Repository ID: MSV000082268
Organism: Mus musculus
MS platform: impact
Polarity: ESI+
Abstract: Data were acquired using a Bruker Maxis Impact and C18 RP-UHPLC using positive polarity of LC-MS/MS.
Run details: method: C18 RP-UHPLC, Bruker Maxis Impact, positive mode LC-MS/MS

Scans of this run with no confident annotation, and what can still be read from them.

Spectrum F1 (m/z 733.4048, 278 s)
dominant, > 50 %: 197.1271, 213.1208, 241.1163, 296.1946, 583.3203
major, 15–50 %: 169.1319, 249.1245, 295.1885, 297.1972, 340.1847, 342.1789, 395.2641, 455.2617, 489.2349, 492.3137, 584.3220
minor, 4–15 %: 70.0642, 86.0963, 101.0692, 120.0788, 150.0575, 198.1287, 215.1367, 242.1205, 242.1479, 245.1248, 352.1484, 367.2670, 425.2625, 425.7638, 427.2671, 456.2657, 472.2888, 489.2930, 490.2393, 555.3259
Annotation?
Fragments with one fitting formula: 101.0692 C4H9N2O+, 86.0963 C5H12N+, 70.0642 C4H8N+. No confident formula. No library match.

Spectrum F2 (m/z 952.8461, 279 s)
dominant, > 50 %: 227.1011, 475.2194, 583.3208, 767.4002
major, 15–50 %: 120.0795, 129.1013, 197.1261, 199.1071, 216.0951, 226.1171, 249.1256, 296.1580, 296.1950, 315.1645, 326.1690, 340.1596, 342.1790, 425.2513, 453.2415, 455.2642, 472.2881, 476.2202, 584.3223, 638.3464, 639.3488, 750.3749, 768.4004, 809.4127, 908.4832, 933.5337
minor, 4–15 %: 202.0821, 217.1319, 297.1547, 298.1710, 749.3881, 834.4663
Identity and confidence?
No confident formula. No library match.

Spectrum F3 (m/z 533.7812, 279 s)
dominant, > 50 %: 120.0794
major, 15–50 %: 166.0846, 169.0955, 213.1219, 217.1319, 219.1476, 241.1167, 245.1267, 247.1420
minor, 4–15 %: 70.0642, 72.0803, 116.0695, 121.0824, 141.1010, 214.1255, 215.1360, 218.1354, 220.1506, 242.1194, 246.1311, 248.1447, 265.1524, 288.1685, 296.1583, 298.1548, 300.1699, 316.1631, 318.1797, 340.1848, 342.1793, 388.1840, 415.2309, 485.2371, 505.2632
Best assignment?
Fragments with one fitting formula: 116.0695 C5H10NO2+, 72.0803 C4H10N+, 70.0642 C4H8N+. No confident formula. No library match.

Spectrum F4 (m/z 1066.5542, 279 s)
dominant, > 50 %: 505.2629, 749.3826, 1066.5549 [precursor]
major, 15–50 %: 241.1166, 340.1849, 485.2363, 506.2657, 584.3047, 750.3862, 820.4198, 901.4774
minor, 4–15 %: 120.0791, 213.1215 [C10H17N2O3+], 217.1320 [C13H17N2O+], 219.1478 [C13H19N2O+], 245.1266 [C14H17N2O2+], 247.1421 [C14H19N2O2+], 265.1525 [C14H21N2O3+], 316.1638, 318.1794, 341.1881, 415.2313, 486.2394, 487.2522, 507.2689, 534.3041, 556.3059, 562.2990, 563.3022, 585.3077, 652.3294, 655.3405, 751.3884, 802.4096, 821.4223, 902.4805
Identity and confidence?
Best ion formula, uncertain: C56H76N9O12+. Class: Carboxylic acids and derivatives. A better scan would help confirm this.

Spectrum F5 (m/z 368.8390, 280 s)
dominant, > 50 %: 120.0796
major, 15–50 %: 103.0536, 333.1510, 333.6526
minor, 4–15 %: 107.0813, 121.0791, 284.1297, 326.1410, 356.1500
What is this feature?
Fragments with one fitting formula: 103.0536 C8H7+. No confident formula. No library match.

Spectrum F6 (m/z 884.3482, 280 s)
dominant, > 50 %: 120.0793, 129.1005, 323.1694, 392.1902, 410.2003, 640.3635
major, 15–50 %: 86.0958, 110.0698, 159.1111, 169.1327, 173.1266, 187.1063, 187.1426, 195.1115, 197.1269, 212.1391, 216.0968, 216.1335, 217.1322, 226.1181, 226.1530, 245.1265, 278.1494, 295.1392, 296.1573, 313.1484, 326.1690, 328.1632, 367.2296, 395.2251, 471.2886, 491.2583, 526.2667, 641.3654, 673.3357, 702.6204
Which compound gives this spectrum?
Fragments with one fitting formula: 169.1327 C9H17N2O+, 110.0698 C5H8N3+, 86.0958 C5H12N+. No confident formula. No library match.

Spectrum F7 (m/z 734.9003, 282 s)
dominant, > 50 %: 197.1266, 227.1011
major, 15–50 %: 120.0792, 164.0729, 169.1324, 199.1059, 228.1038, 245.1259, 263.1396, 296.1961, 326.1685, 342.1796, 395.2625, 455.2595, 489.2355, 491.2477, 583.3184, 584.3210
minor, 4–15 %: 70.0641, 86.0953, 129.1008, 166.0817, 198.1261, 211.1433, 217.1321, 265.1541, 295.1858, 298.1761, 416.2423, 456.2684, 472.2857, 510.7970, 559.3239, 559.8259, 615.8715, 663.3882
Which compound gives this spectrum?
Fragments with one fitting formula: 86.0953 C5H12N+, 70.0641 C4H8N+. No confident formula. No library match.

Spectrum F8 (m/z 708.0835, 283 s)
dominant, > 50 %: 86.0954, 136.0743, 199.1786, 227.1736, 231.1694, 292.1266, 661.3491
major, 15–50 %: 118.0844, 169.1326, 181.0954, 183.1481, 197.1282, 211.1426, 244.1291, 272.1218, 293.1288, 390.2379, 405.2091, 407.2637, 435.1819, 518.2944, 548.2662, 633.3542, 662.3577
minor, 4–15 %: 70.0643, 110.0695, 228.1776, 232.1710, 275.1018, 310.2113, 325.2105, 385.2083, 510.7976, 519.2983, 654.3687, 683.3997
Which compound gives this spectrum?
Fragments with one fitting formula: 169.1326 C9H17N2O+, 118.0844 C5H12NO2+, 86.0954 C5H12N+, 70.0643 C4H8N+. No confident formula. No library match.

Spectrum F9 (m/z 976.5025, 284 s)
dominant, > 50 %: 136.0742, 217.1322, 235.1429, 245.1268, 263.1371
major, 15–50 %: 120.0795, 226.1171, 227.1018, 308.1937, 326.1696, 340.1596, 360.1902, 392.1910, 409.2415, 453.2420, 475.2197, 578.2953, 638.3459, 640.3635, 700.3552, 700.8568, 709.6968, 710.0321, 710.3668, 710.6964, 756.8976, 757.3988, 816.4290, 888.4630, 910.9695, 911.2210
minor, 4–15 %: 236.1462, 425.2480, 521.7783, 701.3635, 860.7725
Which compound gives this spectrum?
No confident formula. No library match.

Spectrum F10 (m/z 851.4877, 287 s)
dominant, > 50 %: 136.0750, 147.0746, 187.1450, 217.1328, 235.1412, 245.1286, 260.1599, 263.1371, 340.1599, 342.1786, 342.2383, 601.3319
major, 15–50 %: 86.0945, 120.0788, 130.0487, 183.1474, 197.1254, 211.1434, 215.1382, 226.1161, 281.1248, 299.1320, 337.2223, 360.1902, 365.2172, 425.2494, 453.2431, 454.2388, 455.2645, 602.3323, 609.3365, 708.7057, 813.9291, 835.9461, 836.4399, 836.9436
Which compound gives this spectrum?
Fragments with one fitting formula: 147.0746 C5H11N2O3+, 136.0750 C8H10NO+, 130.0487 C5H8NO3+, 86.0945 C5H12N+. No confident formula. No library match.

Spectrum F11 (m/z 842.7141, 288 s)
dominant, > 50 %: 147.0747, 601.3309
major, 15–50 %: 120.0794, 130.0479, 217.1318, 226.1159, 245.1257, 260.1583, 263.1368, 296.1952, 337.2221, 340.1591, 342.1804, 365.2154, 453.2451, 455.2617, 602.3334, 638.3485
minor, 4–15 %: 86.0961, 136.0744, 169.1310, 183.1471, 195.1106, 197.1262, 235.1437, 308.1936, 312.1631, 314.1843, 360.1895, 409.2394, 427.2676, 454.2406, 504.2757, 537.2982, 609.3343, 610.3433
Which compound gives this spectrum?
Fragments with one fitting formula: 147.0747 C5H11N2O3+, 86.0961 C5H12N+. No confident formula. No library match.

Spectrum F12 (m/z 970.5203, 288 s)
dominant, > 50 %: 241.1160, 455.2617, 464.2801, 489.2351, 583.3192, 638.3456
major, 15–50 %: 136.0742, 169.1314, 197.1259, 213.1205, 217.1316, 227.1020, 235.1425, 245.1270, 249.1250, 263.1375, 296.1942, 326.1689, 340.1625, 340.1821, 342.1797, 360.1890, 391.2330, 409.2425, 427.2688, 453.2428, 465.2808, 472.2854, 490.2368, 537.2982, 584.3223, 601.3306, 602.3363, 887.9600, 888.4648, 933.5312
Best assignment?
No confident formula. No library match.

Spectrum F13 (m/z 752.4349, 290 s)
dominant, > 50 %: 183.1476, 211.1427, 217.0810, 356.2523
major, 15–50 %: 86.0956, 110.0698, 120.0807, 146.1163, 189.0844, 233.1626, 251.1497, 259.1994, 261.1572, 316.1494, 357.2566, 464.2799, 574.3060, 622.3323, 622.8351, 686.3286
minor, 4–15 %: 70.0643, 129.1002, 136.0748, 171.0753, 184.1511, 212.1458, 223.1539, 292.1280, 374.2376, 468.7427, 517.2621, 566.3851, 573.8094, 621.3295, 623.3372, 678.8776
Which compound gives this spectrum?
Fragments with one fitting formula: 110.0698 C5H8N3+, 86.0956 C5H12N+, 70.0643 C4H8N+. No confident formula. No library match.

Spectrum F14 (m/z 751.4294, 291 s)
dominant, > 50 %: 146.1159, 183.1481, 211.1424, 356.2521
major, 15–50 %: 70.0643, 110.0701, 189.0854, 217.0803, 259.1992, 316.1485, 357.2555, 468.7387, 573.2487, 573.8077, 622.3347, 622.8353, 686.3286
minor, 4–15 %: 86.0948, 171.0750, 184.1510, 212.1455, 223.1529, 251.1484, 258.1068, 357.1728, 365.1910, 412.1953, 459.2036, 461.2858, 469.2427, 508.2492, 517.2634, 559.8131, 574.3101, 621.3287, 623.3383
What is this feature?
Fragments with one fitting formula: 86.0948 C5H12N+, 70.0643 C4H8N+. No confident formula. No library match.

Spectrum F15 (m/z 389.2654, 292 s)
dominant, > 50 %: 335.2349 [C24H31O+ loss of 3 H2O], 353.2451 [C24H33O2+ loss of 2 H2O]
major, 15–50 %: 133.0994 [C10H13+], 145.1001 [C11H13+], 157.0997 [C12H13+], 159.1142, 175.1104 [C12H15O+], 193.1202 [C12H17O2+ loss of C12H20O2], 197.1304 [C15H17+ loss of C9H20O4], 211.1462 [C16H19+ loss of C8H18O4], 225.1609 [C17H21+ loss of C7H16O4], 227.1404 [C16H19O+ loss of C8H18O3], 235.1456, 243.1350 [C16H19O2+ loss of C8H18O2], 245.1505 [C16H21O2+ loss of C8H16O2], 253.1552, 271.1672 [C18H23O2+ loss of C6H14O2], 311.2003, 317.2240 [C24H29+ loss of H8O4], 336.2388, 354.2499, 371.2552 [C24H35O3+ loss of H2O]
minor, 4–15 %: 109.0993 [C8H13+], 119.0846 [C9H11+], 143.0842 [C11H11+], 147.1141, 171.1152 [C13H15+], 183.1141 [C14H15+], 185.1305 [C14H17+], 199.1468 [C15H19+ loss of C9H18O4], 209.1310 [C16H17+ loss of C8H20O4], 223.1468, 225.1265, 229.1556 [C16H21O+ loss of C8H16O3], 241.1568 [C17H21O+ loss of C7H16O3], 259.1684 [C17H23O2+ loss of C7H14O2]
What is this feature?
[M+H-H2O]+ of C24H38O5, probably 7-Ketodeoxycholic acid, CC(CCC(=O)O)C1CCC2C3C(=O)CC4CC(O)CCC4(C)C3CC(O)C12C. Class: Steroids and steroid derivatives.
Ranked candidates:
- 7-Ketodeoxycholic acid, CC(CCC(=O)O)C1CCC2C3C(=O)CC4CC(O)CCC4(C)C3CC(O)C12C as [M+H-H2O]+ 75%
- 9(11),(5beta)-Cholenic acid-3alpha-ol-12-one, CC(CCC(=O)O)C1CCC2C3CCC4CC(O)CCC4(C)C3=CC(=O)C12C as [M+H]+ 4%
- not listed 21%

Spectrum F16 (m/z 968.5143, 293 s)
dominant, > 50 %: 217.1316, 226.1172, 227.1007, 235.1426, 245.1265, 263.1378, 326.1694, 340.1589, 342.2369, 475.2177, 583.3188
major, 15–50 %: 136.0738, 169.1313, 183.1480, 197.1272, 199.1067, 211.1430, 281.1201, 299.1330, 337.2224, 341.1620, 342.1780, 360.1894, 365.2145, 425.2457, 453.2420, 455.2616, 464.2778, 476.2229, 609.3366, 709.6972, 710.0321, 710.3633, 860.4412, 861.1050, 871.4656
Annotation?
No confident formula. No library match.
